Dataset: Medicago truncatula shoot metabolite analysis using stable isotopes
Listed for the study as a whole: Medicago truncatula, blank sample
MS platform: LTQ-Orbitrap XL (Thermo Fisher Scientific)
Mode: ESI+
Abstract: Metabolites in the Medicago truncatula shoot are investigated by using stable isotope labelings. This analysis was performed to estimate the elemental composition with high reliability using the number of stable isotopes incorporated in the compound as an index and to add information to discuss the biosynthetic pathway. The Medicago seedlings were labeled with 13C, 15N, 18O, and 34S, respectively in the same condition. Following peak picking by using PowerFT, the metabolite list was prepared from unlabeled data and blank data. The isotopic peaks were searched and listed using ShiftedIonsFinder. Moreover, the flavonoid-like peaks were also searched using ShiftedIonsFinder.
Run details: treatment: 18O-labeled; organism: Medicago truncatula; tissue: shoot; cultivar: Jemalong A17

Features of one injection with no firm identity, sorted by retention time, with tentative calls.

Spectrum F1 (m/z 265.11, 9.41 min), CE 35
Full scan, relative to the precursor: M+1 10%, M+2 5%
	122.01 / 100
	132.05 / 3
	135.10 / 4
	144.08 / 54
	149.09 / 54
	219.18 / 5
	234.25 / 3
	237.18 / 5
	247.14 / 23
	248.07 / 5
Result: Best ion formula, uncertain: C12H17N4OS+. This spectrum alone may not be enough to confirm it.

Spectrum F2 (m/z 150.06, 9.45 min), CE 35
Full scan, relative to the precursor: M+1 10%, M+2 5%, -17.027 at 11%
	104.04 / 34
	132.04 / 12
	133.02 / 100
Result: Best ion formula, uncertain: C5H12NO2S+. This spectrum alone may not be enough to confirm it.

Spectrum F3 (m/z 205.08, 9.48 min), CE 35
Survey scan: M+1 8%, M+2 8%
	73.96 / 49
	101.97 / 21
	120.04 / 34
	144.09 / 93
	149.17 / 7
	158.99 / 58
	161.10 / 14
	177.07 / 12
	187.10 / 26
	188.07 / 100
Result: Best ion formula, uncertain: C10H14NaO3+. This spectrum alone may not be enough to confirm it.

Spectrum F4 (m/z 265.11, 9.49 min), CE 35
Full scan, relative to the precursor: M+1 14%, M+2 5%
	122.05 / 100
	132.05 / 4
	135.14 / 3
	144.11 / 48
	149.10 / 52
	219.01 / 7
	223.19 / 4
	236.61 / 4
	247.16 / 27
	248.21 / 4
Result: Best ion formula, uncertain: C12H17N4OS+. This spectrum alone may not be enough to confirm it. Estimated probability 0.68.
Chance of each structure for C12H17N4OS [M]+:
- 0.50 Thiamine, Cc1ncc(C[n+]2csc(CCO)c2C)c(N)n1
- 0.50 other

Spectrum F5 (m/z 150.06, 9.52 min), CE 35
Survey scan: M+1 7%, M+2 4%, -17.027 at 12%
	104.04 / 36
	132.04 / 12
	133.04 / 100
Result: Best ion formula, uncertain: C5H12NO2S+. This spectrum alone may not be enough to confirm it.

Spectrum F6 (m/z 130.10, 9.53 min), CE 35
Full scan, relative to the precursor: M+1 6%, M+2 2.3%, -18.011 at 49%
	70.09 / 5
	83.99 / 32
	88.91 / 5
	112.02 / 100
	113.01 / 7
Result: Best ion formula, uncertain: C5H12N3O+. This spectrum alone may not be enough to confirm it.

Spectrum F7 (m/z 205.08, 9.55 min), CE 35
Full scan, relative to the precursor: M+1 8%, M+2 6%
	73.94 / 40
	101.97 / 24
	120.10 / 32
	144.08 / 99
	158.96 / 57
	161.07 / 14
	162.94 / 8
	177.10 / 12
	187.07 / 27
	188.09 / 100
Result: Best ion formula, uncertain: C10H14NaO3+. This spectrum alone may not be enough to confirm it.

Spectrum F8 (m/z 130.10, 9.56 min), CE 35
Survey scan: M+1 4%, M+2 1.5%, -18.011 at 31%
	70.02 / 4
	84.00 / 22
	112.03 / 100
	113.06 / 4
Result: Best ion formula, uncertain: C5H12N3O+. This spectrum alone may not be enough to confirm it.
